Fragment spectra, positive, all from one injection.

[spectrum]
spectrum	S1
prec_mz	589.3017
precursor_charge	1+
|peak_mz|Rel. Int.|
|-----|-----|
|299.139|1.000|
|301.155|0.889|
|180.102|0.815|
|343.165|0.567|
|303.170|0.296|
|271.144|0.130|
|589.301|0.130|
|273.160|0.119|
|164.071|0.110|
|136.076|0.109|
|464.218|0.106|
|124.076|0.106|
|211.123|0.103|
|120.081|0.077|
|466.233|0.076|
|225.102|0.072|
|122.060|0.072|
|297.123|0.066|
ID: C33H41N4O6+; most likely C33H40N4O6 as [M+H]+. No structure assigned. Class: Tetrapyrroles and derivatives. This scan alone may not settle the call. tR 3.0 min.
Assigned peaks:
  120.081 C8H10N+
  122.060 C7H8NO+
  124.076 C7H10NO+
  136.076 C8H10NO+
  164.071 C9H10NO2+
  180.102 C10H14NO2+
  211.123 C14H15N2+
  225.102 C14H13N2O+
  271.144 C16H19N2O2+
  273.160 C16H21N2O2+
  297.123 C17H17N2O3+
  299.139 C17H19N2O3+
  301.155 C17H21N2O3+
  303.170 C17H23N2O3+
  343.165 C19H23N2O4+
  464.218 C26H30N3O5+ loss of C7H11NO
  466.233 C26H32N3O5+ loss of C7H9NO
  589.301 precursor

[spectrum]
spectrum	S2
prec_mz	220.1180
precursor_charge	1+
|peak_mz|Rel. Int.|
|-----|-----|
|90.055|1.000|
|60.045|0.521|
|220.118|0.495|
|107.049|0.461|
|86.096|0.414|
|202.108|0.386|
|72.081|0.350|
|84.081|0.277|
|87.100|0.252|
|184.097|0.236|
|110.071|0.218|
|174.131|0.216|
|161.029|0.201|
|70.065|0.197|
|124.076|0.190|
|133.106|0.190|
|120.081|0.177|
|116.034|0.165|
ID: Likely pantothenic acid, CC(C)(CO)C(O)C(=O)NCCC(=O)O (C9H17NO5, [M+H]+). tR 0.6 min.
Candidates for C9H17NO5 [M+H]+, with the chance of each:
  pantothenic acid, CC(C)(CO)C(O)C(=O)NCCC(=O)O, p=76%
  none of these, p=24%
Assigned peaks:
  60.045 C2H6NO+ loss of C7H12O4
  70.065 C4H8N+ loss of C5H10O5
  72.081 C4H10N+ loss of C5H8O5
  84.081 C5H10N+ loss of C4H8O5
  86.096 C5H12N+ loss of C4H6O5
  90.055 C3H8NO2+ loss of C6H10O3
  107.049 C7H7O+ loss of C2H11NO4
  116.034 C4H6NO3+ (piece *C(=O)NCCC(=O)O)
  120.081 C8H10N+ loss of CH8O5
  124.076 C7H10NO+ loss of C2H8O4
  184.097 C9H14NO3+ loss of 2 H2O
  202.108 C9H16NO4+ loss of H2O
  220.118 precursor

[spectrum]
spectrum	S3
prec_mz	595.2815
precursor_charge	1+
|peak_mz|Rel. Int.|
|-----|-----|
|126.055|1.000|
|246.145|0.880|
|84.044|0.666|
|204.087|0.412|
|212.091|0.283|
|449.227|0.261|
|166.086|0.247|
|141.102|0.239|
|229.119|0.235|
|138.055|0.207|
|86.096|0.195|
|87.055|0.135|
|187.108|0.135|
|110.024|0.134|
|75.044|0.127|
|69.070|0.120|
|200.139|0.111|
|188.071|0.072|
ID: C24H43N4O13+; most likely C24H42N4O13 as [M+H]+. No structure assigned. tR 1.5 min.
Assigned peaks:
  69.070 C5H9+
  75.044 C3H7O2+
  84.044 C4H6NO+
  86.096 C5H12N+
  87.055 C3H7N2O+
  110.024 C5H4NO2+
  126.055 C6H8NO2+
  138.055 C7H8NO2+
  141.102 C7H13N2O+
  166.086 C9H12NO2+
  187.108 C8H15N2O3+
  188.071 C11H10NO2+
  200.139 C9H18N3O2+
  204.087 C8H14NO5+
  212.091 C10H14NO4+
  229.119 C10H17N2O4+
  246.145 C10H20N3O4+
  449.227 C20H35NO10+•

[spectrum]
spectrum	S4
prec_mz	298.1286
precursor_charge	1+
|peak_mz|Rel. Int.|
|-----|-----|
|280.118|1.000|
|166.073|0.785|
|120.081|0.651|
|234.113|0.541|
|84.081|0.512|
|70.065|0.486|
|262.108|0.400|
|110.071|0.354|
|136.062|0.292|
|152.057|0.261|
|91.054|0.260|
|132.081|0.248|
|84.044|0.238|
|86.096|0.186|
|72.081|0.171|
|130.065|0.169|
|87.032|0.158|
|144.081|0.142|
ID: C14H20NO6+; most likely C14H19NO6 as [M+H]+. No structure assigned. This scan alone may not settle the call. tR 0.9 min.
Candidates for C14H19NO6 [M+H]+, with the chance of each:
  O=C(O)C(Cc1ccccc1)NCC(=O)C(O)C(O)CO, p=16%
  O=C(O)C(Cc1ccccc1)NCC1(O)OCC(O)C1O, p=12%
  none of these, p=72%
Assigned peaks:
  70.065 C4H8N+
  72.081 C4H10N+
  84.044 C4H6NO+
  84.081 C5H10N+
  86.096 C5H12N+
  91.054 C7H7+
  120.081 C8H10N+ loss of C6H10O6
  130.065 C9H8N+ loss of C5H12O6
  132.081 C9H10N+ loss of C5H10O6
  144.081 C10H10N+ loss of C4H10O6
  234.113 C13H16NO3+ loss of CH2O2 + H2O
  262.108 C14H16NO4+ loss of 2 H2O
  280.118 C14H18NO5+ loss of H2O

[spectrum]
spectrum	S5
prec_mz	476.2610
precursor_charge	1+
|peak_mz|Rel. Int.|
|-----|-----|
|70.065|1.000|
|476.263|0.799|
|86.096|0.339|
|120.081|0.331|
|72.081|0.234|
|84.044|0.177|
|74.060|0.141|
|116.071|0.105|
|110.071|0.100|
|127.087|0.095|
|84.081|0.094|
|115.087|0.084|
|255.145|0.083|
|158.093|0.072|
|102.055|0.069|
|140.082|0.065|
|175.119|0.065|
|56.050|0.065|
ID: By mass alone: 158.093 C6H12N3O2+, 140.082 C6H10N3O+, 127.087 C6H11N2O+, 120.081 C8H10N+, 116.071 C5H10NO2+, 115.087 C5H11N2O+, 110.071 C5H8N3+, 102.055 C4H8NO2+, 86.096 C5H12N+, 84.081 C5H10N+, 84.044 C4H6NO+, 74.060 C3H8NO+, 72.081 C4H10N+, 70.065 C4H8N+, 56.050 C3H6N+. Possible markers: 120.081 (phenylalanine immonium), 86.096 (leucine or isoleucine immonium), 84.044 (glutamate or glutamine fragment). Tentative formulas, best first: C21H38N3O9+ 0.09. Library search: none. tR 2.3 min.

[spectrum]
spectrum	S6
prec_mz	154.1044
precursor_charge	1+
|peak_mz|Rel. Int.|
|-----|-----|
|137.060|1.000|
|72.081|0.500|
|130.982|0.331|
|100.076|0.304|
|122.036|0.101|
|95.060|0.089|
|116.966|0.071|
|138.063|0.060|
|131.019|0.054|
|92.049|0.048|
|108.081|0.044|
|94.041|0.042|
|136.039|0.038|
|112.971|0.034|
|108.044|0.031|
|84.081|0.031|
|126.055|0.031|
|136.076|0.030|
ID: No confident formula. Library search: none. tR 0.6 min.

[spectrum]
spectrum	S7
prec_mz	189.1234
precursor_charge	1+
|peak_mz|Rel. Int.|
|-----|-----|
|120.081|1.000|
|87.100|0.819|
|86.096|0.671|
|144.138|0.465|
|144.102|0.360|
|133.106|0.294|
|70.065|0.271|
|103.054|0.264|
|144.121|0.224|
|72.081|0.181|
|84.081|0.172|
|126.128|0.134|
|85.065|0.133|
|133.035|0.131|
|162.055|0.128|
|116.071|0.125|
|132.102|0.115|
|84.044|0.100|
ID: C8H17N2O3+; most likely C8H16N2O3 as [M+H]+. No structure assigned. tR 0.6 min.

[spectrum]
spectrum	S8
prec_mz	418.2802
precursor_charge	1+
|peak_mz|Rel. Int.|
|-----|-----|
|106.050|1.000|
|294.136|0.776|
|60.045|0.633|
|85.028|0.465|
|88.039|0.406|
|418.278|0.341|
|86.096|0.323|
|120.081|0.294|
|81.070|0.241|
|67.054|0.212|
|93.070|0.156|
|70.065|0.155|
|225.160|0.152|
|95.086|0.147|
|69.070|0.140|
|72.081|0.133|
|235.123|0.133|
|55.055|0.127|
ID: Tentative composition C21H40NO7+. tR 2.7 min.
Assigned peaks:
  55.055 C4H7+
  60.045 C2H6NO+
  67.054 C5H7+
  69.070 C5H9+
  70.065 C4H8N+
  72.081 C4H10N+
  81.070 C6H9+
  85.028 C4H5O2+
  86.096 C5H12N+
  88.039 C3H6NO2+
  93.070 C7H9+
  95.086 C7H11+
  106.050 C3H8NO3+
  120.081 C8H10N+
  418.278 precursor

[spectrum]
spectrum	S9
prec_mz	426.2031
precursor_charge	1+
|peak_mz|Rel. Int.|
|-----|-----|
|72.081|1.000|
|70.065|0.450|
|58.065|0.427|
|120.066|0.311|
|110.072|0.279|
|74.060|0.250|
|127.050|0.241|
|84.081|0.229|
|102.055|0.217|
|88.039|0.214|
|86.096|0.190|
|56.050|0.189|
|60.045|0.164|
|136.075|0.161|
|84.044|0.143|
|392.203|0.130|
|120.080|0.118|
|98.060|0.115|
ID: By mass alone: 136.075 C8H10NO+, 127.050 C5H7N2O2+, 120.066 C4H10NO3+, 110.072 C5H8N3+, 102.055 C4H8NO2+, 98.060 C5H8NO+, 88.039 C3H6NO2+, 86.096 C5H12N+, 84.081 C5H10N+, 84.044 C4H6NO+, 74.060 C3H8NO+, 72.081 C4H10N+, 70.065 C4H8N+, 60.045 C2H6NO+, 58.065 C3H8N+, 56.050 C3H6N+. Possible markers: 136.075 (tyrosine immonium), 110.072 (histidine immonium), 86.096 (leucine or isoleucine immonium). Tentative formulas, best first: C23H28N3O5+ 0.19. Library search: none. tR 1.6 min.

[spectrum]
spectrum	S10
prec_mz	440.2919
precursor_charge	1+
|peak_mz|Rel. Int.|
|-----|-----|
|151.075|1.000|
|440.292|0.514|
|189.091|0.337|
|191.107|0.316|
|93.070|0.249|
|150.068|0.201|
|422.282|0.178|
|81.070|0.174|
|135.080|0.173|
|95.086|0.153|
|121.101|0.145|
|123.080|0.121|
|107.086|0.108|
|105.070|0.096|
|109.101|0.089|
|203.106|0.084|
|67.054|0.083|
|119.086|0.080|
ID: Losses from the precursor: H2O to 422.282. Tentative formulas, best first: C24H43NO4P+ 0.64; C26H38N3O3+ 0.34. The first would be C24H42NO4P as [M+H]+. Assuming C24H43NO4P+: fragment formulas: 422.282 C24H41NO3P+, 135.080 C9H11O+, 123.080 C8H11O+, 121.101 C9H13+, 119.086 C9H11+, 109.101 C8H13+, 107.086 C8H11+, 105.070 C8H9+, 95.086 C7H11+, 93.070 C7H9+, 81.070 C6H9+, 67.054 C5H7+. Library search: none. tR 3.2 min.

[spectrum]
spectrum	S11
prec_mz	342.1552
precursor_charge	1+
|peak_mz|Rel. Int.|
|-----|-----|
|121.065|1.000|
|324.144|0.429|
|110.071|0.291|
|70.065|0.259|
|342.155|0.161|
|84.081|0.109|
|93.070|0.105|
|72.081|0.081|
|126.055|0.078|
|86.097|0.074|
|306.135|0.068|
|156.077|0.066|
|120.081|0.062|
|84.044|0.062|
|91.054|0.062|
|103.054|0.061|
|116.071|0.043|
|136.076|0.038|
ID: C16H24NO7+; most likely C16H23NO7 as [M+H]+. No structure assigned. tR 1.7 min.
Candidates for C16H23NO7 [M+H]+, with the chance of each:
  CC(=O)N(CCc1ccc(O)cc1)C1C(O)OC(CO)C(O)C1O (in silico), p=16%
  none of these, p=84%
Assigned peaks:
  70.065 C4H8N+
  72.081 C4H10N+
  84.044 C4H6NO+
  84.081 C5H10N+
  86.097 C5H12N+
  91.054 C7H7+
  93.070 C7H9+
  103.054 C8H7+
  116.071 C5H10NO2+
  120.081 C8H10N+
  121.065 C8H9O+
  126.055 C6H8NO2+
  306.135 C16H20NO5+ loss of 2 H2O
  324.144 C16H22NO6+ loss of H2O
  342.155 precursor

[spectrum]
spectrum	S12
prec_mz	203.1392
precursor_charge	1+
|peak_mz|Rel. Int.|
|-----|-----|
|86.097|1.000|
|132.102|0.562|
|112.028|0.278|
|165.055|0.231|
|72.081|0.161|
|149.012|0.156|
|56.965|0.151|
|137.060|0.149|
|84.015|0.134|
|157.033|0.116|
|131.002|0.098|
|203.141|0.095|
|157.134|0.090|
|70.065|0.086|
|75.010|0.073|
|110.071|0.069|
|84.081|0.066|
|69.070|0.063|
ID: C9H19N2O3+; most likely C9H18N2O3 as [M+H]+. No structure assigned. Class: Carboxylic acids and derivatives. tR 1.9 min.
Candidates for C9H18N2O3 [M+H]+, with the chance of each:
  Ala-Ile, CCC(C)C(NC(=O)C(C)N)C(=O)O, p=15%
  Ala-Leu, CC(C)CC(NC(=O)C(C)N)C(=O)O, p=14%
  none of these, p=71%
Assigned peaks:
  69.070 C5H9+ loss of C4H10N2O3
  70.065 C4H8N+ loss of C5H11NO3
  72.081 C4H10N+ loss of C5H9NO3
  84.081 C5H10N+ loss of C4H9NO3
  86.097 C5H12N+ loss of C4H7NO3
  132.102 C6H14NO2+ loss of C3H5NO
  157.134 C8H17N2O+ loss of CH2O2
  203.141 precursor

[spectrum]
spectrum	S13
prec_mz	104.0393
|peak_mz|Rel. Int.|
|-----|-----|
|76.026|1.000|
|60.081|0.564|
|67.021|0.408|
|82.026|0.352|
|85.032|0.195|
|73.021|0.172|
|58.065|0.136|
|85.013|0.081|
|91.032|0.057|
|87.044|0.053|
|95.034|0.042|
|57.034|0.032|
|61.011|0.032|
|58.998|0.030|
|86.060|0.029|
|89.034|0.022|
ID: By mass alone: 58.065 C3H8N+. No confident formula. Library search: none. tR 0.8 min.

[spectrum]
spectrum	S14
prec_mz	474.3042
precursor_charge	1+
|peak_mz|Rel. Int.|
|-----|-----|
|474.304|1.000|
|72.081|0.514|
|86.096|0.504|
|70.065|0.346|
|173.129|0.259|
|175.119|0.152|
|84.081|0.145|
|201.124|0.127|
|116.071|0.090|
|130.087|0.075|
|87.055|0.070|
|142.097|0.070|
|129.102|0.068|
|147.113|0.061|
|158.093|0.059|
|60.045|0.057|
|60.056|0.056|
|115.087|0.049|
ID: By mass alone: 173.129 C8H17N2O2+, 158.093 C6H12N3O2+, 147.113 C6H15N2O2+, 142.097 C6H12N3O+, 130.087 C6H12NO2+, 129.102 C6H13N2O+, 116.071 C5H10NO2+, 115.087 C5H11N2O+, 87.055 C3H7N2O+, 86.096 C5H12N+, 84.081 C5H10N+, 72.081 C4H10N+, 70.065 C4H8N+, 60.045 C2H6NO+. Possible markers: 86.096 (leucine or isoleucine immonium), 84.081 (lysine or pipecolate immonium), 70.065 (proline immonium). No confident formula. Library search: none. tR 1.5 min.

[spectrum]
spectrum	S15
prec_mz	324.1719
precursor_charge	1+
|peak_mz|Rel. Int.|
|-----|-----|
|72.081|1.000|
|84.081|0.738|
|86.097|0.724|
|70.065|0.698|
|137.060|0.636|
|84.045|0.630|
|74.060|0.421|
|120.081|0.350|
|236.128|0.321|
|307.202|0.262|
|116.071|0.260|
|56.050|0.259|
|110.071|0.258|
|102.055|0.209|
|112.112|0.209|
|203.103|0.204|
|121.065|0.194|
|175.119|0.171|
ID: By mass alone: 137.060 C8H9O2+, 121.065 C8H9O+, 120.081 C8H10N+, 116.071 C5H10NO2+, 112.112 C7H14N+, 110.071 C5H8N3+, 102.055 C4H8NO2+, 86.097 C5H12N+, 84.081 C5H10N+, 84.045 C4H6NO+, 74.060 C3H8NO+, 72.081 C4H10N+, 70.065 C4H8N+, 56.050 C3H6N+. Possible markers: 120.081 (phenylalanine immonium), 110.071 (histidine immonium), 86.097 (leucine or isoleucine immonium). No confident formula. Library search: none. tR 1.2 min.

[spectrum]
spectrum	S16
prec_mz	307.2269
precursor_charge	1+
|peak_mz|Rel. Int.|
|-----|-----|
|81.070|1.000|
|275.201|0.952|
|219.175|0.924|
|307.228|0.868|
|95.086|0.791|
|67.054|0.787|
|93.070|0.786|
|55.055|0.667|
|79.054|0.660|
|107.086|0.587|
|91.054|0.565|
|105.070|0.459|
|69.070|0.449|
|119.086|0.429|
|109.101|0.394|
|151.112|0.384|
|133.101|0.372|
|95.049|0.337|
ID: Losses from the precursor: CH4O to 275.201. By mass alone: 151.112 C10H15O+, 133.101 C10H13+, 119.086 C9H11+, 109.101 C8H13+, 107.086 C8H11+, 105.070 C8H9+, 95.086 C7H11+, 95.049 C6H7O+, 93.070 C7H9+, 91.054 C7H7+, 81.070 C6H9+, 79.054 C6H7+, 69.070 C5H9+, 67.054 C5H7+, 55.055 C4H7+. Possible markers: 91.054 (benzyl or tropylium). No confident formula. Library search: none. tR 3.2 min.

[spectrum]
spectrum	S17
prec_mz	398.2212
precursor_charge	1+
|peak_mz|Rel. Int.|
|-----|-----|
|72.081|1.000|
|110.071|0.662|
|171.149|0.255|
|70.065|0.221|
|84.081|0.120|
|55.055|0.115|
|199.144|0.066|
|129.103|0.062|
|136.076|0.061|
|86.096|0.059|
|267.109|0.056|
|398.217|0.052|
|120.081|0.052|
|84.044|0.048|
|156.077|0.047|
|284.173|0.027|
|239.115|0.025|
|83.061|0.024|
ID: By mass alone: 171.149 C9H19N2O+, 136.076 C8H10NO+, 129.103 C6H13N2O+, 120.081 C8H10N+, 110.071 C5H8N3+, 86.096 C5H12N+, 84.081 C5H10N+, 72.081 C4H10N+, 70.065 C4H8N+, 55.055 C4H7+. Possible markers: 110.071 (histidine immonium), 70.065 (proline immonium). No confident formula. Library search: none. tR 1.8 min.

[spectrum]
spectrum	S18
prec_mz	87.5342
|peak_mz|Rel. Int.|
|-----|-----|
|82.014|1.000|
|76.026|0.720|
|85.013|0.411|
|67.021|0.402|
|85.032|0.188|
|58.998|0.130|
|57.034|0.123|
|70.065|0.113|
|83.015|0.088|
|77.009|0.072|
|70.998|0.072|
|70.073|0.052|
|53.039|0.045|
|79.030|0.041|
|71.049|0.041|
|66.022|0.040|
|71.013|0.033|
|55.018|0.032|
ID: No confident formula. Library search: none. tR 0.6 min.

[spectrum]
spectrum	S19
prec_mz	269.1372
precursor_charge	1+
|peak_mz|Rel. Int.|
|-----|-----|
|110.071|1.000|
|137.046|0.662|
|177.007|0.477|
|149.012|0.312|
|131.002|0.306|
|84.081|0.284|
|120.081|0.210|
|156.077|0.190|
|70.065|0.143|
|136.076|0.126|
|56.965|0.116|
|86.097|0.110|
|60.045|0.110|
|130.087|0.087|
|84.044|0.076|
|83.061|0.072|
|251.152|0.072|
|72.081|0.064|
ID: By mass alone: 156.077 C6H10N3O2+, 137.046 C5H5N4O+, 136.076 C8H10NO+, 130.087 C6H12NO2+, 120.081 C8H10N+, 110.071 C5H8N3+, 86.097 C5H12N+, 84.081 C5H10N+, 84.044 C4H6NO+, 83.061 C4H7N2+, 72.081 C4H10N+, 70.065 C4H8N+, 60.045 C2H6NO+. Possible markers: 120.081 (phenylalanine immonium), 110.071 (histidine immonium), 84.081 (lysine or pipecolate immonium). No confident formula. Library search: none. tR 0.8 min.

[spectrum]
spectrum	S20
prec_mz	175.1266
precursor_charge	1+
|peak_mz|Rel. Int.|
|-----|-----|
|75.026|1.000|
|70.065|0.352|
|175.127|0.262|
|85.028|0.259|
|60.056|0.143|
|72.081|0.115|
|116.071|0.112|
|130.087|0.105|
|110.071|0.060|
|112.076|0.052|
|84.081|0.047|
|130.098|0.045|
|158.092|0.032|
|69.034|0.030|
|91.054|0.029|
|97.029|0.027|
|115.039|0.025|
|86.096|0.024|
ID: Tentative composition C8H19N2S+. This scan alone may not settle the call. tR 2.3 min.
Assigned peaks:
  70.065 C4H8N+ loss of C4H11NS
  72.081 C4H10N+ loss of C4H9NS
  75.026 C3H7S+ loss of C5H12N2
  84.081 C5H10N+ loss of C3H9NS
  175.127 precursor

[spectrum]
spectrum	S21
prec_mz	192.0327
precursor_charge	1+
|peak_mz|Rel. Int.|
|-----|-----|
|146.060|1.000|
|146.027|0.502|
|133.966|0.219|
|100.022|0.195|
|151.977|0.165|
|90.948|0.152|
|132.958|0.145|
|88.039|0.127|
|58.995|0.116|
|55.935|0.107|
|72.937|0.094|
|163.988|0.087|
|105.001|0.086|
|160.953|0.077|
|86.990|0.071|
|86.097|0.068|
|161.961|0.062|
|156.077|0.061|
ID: Tentative composition C6H10NO4S+. The call may need more than this one scan. tR 2.1 min.

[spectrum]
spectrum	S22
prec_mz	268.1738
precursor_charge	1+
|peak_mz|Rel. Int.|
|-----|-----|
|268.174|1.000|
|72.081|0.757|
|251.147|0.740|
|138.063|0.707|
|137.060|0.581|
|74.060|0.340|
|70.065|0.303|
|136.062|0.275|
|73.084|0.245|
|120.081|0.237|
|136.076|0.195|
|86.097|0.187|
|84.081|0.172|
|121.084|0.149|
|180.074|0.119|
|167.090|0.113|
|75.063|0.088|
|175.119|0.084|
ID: Likely COc1cc(CCC(=O)NCCCCN)ccc1O (C14H22N2O3, [M+H]+). The selected precursor is its M+1 isotope peak. tR 1.7 min.

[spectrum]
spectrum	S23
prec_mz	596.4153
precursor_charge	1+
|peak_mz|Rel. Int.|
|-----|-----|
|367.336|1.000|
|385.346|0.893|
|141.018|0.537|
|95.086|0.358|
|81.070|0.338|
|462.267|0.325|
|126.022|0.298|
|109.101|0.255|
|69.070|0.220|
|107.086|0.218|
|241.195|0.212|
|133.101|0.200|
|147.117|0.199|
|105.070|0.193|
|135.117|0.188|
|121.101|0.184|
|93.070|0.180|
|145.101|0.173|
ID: Tentative composition C33H58NO8+. tR 3.1 min.
Assigned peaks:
  69.070 C5H9+
  81.070 C6H9+
  93.070 C7H9+
  95.086 C7H11+
  105.070 C8H9+
  107.086 C8H11+
  109.101 C8H13+
  121.101 C9H13+
  133.101 C10H13+
  135.117 C10H15+
  141.018 C6H5O4+
  145.101 C11H13+
  147.117 C11H15+
  241.195 C18H25+
  367.336 C27H43+
  385.346 C27H45O+

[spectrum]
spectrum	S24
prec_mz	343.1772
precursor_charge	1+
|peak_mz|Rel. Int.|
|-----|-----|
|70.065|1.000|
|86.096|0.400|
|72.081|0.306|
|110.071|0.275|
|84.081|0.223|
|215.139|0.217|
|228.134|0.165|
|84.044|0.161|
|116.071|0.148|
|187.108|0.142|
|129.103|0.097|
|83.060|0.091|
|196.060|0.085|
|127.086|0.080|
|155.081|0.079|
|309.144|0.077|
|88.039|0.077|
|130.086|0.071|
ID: By mass alone: 155.081 C7H11N2O2+, 130.086 C6H12NO2+, 129.103 C6H13N2O+, 127.086 C6H11N2O+, 116.071 C5H10NO2+, 110.071 C5H8N3+, 88.039 C3H6NO2+, 86.096 C5H12N+, 84.081 C5H10N+, 84.044 C4H6NO+, 83.060 C4H7N2+, 72.081 C4H10N+, 70.065 C4H8N+. Possible markers: 110.071 (histidine immonium), 86.096 (leucine or isoleucine immonium), 84.081 (lysine or pipecolate immonium). Tentative formulas, best first: C18H23N4O3+ 0.09. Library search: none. tR 1.9 min.

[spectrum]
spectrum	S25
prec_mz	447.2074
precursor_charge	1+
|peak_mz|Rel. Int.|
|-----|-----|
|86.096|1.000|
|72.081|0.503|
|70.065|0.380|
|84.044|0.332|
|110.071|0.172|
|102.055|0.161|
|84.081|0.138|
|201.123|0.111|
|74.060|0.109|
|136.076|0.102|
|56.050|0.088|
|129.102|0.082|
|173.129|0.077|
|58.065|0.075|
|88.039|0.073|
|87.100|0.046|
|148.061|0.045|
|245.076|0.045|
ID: Tentative composition C18H31N4O9+. tR 1.4 min.
Assigned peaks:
  56.050 C3H6N+
  58.065 C3H8N+
  70.065 C4H8N+
  72.081 C4H10N+
  74.060 C3H8NO+
  84.044 C4H6NO+
  84.081 C5H10N+
  86.096 C5H12N+
  88.039 C3H6NO2+
  102.055 C4H8NO2+
  110.071 C5H8N3+
  129.102 C6H13N2O+
  136.076 C8H10NO+
  148.061 C5H10NO4+
  173.129 C8H17N2O2+
  201.123 C9H17N2O3+

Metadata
Source: Mus musculus
Acquired on: Q Exactive
Study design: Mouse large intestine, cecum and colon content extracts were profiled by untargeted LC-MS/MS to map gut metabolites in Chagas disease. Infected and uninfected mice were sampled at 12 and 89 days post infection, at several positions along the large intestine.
Treatment: uninfected control
Method: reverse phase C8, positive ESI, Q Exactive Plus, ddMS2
Time: 12 days post infection
Material: colon contents
Study: Mice GIMap Large-Intestine Positive
MassIVE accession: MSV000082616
